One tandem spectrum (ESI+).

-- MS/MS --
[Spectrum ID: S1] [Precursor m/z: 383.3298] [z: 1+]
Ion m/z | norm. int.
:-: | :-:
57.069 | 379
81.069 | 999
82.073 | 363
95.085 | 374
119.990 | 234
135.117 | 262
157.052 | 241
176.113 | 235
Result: Ion C27H43O+, likely [M+H]+ of C27H42O; structure open. (p = 0.70). tR 0.4 min.
Peak assignments: 57.069 = C4H9+ | 81.069 = C6H9+ | 95.085 = C7H11+ | 135.117 = C10H15+
Chance of each structure for C27H42O [M+H]+: 3,5-cholestadien-7-one, CC(C)CCCC(C)C1CCC2C3C(=O)C=C4C=CCCC4(C)C3CCC12C: 39% | CC(C)CCCC(C)C1CCC2C3C=CC4CC(=O)C=CC4(C)C3CCC12C: 4% | CC(C)CCCC(C)C1CCC2C3CC=C4C=CC=C(O)C4(C)C3CCC12C: 4% | CC(C)CCCC(C)C1CCC2C3CCC4=CC=CC(=O)C4(C)C3CCC12C: 4% | CC(C)CCCC(C)C1CCC2C3C(C=O)=C4C=CCCC4(C)C3CCC12C: 4% | none of these: 45%

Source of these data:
Organism or sample type: Homo sapiens
MS platform: Orbitrap Fusion Lumos
Study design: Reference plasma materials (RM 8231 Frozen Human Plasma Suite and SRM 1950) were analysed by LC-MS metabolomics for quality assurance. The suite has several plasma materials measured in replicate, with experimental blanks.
Method: C18 HSS T3, positive mode
Group: suite 1 material C
Material: plasma (NIST RM 8231 suite)
Extract: cold ethanol protein precipitation
Study: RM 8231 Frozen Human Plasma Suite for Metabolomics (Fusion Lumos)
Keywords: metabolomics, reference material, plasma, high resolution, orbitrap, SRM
